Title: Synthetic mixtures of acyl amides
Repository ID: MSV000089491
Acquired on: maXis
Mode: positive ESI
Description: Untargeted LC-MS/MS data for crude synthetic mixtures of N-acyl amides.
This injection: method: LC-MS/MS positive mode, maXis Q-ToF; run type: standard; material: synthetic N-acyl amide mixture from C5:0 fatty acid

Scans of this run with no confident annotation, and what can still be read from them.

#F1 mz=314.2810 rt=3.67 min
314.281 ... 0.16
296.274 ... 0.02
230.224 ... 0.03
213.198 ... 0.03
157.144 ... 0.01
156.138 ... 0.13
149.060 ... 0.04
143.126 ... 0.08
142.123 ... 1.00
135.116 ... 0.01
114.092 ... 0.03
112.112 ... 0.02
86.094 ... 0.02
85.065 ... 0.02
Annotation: Ranked ion formulas (unconfirmed): C17H36N3O2+, score 0.87. Top candidate: [M+H]+ of C17H35N3O2. Under C17H36N3O2+: peaks explained: 156.138 C9H18NO+, 142.123 C8H16NO+. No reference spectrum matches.

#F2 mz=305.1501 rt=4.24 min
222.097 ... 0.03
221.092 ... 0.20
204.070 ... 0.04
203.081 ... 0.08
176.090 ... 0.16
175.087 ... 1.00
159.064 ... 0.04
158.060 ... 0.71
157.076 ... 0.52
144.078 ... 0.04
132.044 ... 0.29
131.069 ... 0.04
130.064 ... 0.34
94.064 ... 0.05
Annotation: Ion C16H21N2O4+, likely [M+H]+ of C16H20N2O4; structure open.
Annotated peaks: m/z 130.064 C9H8N+ (loss of C7H13NO4); m/z 132.044 C8H6NO+ (loss of C8H15NO3); m/z 157.076 C10H9N2+ (loss of C6H12O4); m/z 158.060 C10H8NO+ (loss of C6H13NO3); m/z 175.087 C10H11N2O+ (loss of C6H10O3); m/z 203.081 C11H11N2O2+ (loss of C5H10O2); m/z 221.092 C11H13N2O3+ (loss of C5H8O)

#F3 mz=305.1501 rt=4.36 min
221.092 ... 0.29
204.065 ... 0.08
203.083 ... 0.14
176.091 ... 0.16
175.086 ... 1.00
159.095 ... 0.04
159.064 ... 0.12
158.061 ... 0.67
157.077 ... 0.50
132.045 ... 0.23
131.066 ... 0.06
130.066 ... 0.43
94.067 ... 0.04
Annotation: Ion C16H21N2O4+, likely [M+H]+ of C16H20N2O4; structure open.
Annotated peaks: m/z 130.066 C9H8N+ (loss of C7H13NO4); m/z 132.045 C8H6NO+ (loss of C8H15NO3); m/z 158.061 C10H8NO+ (loss of C6H13NO3); m/z 175.086 C10H11N2O+ (loss of C6H10O3); m/z 204.065 C11H10NO3+ (loss of C5H11NO); m/z 221.092 C11H13N2O3+ (loss of C5H8O)

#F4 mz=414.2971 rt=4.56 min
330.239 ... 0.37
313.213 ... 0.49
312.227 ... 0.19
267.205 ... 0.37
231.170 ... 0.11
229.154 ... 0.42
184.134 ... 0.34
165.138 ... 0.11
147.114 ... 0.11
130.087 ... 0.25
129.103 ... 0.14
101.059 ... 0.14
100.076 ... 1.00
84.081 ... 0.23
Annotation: By mass alone: 130.087 C6H12NO2+, 100.076 C5H10NO+, 84.081 C5H10N+. No confident formula. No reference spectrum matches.

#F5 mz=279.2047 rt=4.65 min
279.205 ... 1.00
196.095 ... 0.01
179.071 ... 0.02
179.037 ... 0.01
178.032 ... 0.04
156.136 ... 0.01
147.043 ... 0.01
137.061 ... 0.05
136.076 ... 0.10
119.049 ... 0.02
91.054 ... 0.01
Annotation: By mass alone: 91.054 C7H7+. No confident formula. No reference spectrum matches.

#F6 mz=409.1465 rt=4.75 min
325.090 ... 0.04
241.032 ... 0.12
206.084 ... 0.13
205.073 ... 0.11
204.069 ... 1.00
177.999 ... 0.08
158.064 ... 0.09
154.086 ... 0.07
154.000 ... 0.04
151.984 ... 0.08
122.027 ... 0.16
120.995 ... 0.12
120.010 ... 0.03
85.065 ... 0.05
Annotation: Ranked ion formulas (unconfirmed): C16H29N2O6S2+, score 0.09. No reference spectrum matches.

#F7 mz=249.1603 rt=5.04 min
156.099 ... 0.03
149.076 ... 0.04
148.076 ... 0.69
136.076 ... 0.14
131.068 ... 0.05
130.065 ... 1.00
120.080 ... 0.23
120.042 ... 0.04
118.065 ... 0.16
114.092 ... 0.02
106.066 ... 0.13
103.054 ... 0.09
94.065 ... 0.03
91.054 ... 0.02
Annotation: Ion C14H21N2O2+, likely [M+H]+ of C14H20N2O2; structure open.
Annotated peaks: m/z 103.054 C8H7+ (loss of C6H14N2O2); m/z 106.066 C7H8N+ (loss of C7H13NO2); m/z 118.065 C8H8N+ (loss of C6H13NO2); m/z 120.080 C8H10N+ (loss of C6H11NO2); m/z 130.065 C9H8N+ (loss of C5H13NO2); m/z 136.076 C8H10NO+ (loss of C6H11NO); m/z 148.076 C9H10NO+ (loss of C5H11NO)

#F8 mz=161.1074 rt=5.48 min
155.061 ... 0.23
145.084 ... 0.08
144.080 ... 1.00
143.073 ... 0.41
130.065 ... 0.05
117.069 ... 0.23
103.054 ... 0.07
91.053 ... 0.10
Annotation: [M+H]+ of C10H12N2, probably Tryptamine, NCCc1c[nH]c2ccccc12. Class: Indoles and derivatives.
Chance of each structure for C10H12N2 [M+H]+: Tryptamine, NCCc1c[nH]c2ccccc12, p=0.82; not listed, p=0.18
Annotated peaks: m/z 91.053 C7H7+ (loss of C3H6N2); m/z 103.054 C8H7+ (loss of C2H6N2); m/z 130.065 C9H8N+ indolylmethyl (quinolinium); m/z 143.073 C10H9N+•; m/z 144.080 C10H10N+ (loss of NH3)

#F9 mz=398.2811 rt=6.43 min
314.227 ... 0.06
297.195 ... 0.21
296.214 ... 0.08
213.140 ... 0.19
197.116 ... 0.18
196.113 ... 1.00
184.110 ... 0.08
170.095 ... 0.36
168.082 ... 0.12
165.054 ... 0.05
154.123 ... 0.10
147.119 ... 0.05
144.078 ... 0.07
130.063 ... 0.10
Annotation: Tentative composition C24H36N3O2+. Another ion of the same compound would help confirm this.
Annotated peaks: m/z 154.123 C9H16NO+; m/z 168.082 C12H10N+; m/z 170.095 C12H12N+; m/z 196.113 C14H14N+; m/z 297.195 C19H25N2O+ (loss of C5H11NO)

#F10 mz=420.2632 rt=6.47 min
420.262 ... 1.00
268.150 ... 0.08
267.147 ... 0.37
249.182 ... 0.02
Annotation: Ion C24H35N3NaO2+, likely [M+Na]+ of C24H35N3O2; structure open.
Annotated peaks: m/z 249.182 C14H26NaO2+ (loss of C10H9N3); m/z 267.147 C15H20N2NaO+ (loss of C9H15NO); m/z 420.262 C24H35N3NaO2+ precursor

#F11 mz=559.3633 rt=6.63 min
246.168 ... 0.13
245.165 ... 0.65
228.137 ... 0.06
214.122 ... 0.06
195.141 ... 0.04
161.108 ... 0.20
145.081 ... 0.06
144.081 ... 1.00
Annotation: By mass alone: 161.108 C10H13N2+, 144.081 C10H10N+. No confident formula. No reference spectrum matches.

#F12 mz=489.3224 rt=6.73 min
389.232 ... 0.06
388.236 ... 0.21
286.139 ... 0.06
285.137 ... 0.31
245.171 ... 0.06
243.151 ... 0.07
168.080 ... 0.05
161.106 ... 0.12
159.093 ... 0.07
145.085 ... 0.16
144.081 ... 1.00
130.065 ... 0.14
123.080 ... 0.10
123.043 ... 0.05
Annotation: By mass alone: 144.081 C10H10N+, 130.065 C9H8N+. No confident formula. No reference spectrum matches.

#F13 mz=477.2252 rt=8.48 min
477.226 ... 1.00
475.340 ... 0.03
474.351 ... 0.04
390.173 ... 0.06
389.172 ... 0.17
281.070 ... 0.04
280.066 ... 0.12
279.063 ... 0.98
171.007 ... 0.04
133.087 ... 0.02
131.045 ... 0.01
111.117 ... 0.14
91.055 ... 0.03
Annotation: Tentatively CC(C)C(=O)OCC(C)(C)C(OC(=O)c1ccccc1C(=O)OCc1ccccc1)C(C)C or a related isomer (C27H34O6, [M+Na]+). Class: Benzene and substituted derivatives.
Chance of each structure for C27H34O6 [M+Na]+: CC(C)C(=O)OCC(C)(C)C(OC(=O)c1ccccc1C(=O)OCc1ccccc1)C(C)C, p=0.56; CCCC(=O)OCC(C)(C)C(OC(=O)c1ccccc1C(=O)OCc1ccccc1)C(C)C, p=0.08; CC(C)C(=O)OC(C(C)C)C(C)(C)COC(=O)c1ccccc1C(=O)OCc1ccccc1 (in silico), p=0.03; not listed, p=0.33
Annotated peaks: m/z 111.117 C8H15+; m/z 279.063 C15H12NaO4+ (loss of C12H22O2); m/z 389.172 C23H26NaO4+ (loss of C4H8O2); m/z 477.226 C27H34NaO6+ precursor

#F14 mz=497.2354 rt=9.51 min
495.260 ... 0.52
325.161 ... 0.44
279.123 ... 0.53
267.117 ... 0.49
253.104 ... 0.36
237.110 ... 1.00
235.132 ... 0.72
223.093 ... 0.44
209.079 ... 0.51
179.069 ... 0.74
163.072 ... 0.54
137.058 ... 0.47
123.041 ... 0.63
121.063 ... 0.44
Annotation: No confident formula. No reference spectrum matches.

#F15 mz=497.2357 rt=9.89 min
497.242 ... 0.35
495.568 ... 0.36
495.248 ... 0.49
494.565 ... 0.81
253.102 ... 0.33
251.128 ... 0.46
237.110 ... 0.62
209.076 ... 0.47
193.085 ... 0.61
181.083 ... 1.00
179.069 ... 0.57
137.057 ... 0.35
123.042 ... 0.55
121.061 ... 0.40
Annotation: No confident formula. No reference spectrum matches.
